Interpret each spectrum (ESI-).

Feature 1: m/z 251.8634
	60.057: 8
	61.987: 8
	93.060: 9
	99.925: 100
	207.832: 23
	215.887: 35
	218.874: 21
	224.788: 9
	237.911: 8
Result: Reads as inorganic or metal-containing ion. The spectrum may be mixed. Eluted at 244 s. CE 40.

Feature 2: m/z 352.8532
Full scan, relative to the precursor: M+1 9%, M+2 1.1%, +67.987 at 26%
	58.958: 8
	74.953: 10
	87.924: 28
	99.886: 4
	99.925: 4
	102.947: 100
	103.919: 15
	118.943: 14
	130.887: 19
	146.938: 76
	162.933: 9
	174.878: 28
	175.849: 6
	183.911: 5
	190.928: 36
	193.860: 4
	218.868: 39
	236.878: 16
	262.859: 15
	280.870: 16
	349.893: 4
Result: Reads as inorganic or metal-containing ion. Eluted at 244 s. CE 40.

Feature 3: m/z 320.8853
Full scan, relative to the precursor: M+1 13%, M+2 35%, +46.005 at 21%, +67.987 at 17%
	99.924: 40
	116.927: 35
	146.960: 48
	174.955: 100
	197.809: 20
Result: Reads as inorganic or metal-containing ion. Eluted at 244 s. CE 40.

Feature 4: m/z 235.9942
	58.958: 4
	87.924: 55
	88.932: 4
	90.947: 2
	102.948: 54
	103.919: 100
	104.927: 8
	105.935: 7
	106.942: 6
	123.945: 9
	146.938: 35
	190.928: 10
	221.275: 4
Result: Reads as inorganic or metal-containing ion. The spectrum may be mixed. Eluted at 244 s. CE 40.

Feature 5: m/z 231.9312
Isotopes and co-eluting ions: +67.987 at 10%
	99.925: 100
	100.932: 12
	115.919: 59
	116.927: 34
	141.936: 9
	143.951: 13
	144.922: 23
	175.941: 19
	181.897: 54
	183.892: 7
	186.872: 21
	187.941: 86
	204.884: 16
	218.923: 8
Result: Reads as inorganic or metal-containing ion. Eluted at 243 s. CE 40.

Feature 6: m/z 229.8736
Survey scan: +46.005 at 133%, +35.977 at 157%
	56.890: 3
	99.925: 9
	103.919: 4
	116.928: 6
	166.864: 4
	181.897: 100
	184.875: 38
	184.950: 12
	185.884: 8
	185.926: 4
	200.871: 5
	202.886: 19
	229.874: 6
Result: Reads as inorganic or metal-containing ion. Eluted at 243 s. CE 40.

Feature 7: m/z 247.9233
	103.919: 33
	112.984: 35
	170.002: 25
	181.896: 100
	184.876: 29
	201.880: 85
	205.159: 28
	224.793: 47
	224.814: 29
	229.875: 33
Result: Reads as inorganic or metal-containing ion. The spectrum may be mixed. Eluted at 244 s. CE 40.

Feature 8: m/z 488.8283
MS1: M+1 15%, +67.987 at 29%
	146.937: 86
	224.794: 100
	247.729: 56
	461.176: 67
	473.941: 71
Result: Reads as inorganic or metal-containing ion. Eluted at 243 s. CE 40.

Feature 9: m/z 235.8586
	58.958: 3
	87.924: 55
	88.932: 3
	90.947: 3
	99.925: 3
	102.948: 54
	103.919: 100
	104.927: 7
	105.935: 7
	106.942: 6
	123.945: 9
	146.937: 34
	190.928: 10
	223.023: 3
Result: Reads as inorganic or metal-containing ion. The spectrum may be mixed. Eluted at 245 s. CE 40.

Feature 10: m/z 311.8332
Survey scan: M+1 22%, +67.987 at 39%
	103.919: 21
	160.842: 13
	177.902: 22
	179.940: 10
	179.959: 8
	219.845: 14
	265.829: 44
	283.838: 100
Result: Reads as inorganic or metal-containing ion. Eluted at 244 s. CE 40.

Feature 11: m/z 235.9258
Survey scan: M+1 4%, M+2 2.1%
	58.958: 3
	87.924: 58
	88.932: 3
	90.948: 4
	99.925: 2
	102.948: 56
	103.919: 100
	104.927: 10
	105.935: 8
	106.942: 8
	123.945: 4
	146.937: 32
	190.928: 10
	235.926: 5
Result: Reads as inorganic or metal-containing ion. Eluted at 244 s. CE 40.

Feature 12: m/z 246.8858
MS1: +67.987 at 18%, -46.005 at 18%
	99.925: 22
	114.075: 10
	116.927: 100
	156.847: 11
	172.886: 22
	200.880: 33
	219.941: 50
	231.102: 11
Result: Reads as inorganic or metal-containing ion. Eluted at 244 s. CE 40.

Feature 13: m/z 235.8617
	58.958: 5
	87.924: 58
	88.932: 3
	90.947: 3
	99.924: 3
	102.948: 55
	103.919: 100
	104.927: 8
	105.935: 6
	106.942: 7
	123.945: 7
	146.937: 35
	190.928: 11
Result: Reads as inorganic or metal-containing ion. The spectrum may be mixed. Eluted at 244 s. CE 40.

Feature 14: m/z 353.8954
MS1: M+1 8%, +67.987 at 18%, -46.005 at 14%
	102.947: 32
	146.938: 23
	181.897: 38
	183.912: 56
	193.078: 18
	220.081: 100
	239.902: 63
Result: Reads as inorganic or metal-containing ion. Eluted at 244 s. CE 40.

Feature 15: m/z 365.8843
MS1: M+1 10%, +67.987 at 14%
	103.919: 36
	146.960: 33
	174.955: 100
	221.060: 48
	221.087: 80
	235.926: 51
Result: Reads as inorganic or metal-containing ion. Eluted at 243 s. CE 40.

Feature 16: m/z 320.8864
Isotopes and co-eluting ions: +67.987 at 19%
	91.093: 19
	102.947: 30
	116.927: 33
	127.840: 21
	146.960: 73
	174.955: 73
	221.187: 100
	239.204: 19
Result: Reads as inorganic or metal-containing ion. Eluted at 243 s. CE 40.

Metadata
Organism: Edwardsiella tarda
Mass spectrometer: Agilent 6470A
Medium: M9 minimal medium
Time: 5 h
Treatment: exogenous L-arginine
Material: Bacterial cells
Strain: ATCC 15947
Run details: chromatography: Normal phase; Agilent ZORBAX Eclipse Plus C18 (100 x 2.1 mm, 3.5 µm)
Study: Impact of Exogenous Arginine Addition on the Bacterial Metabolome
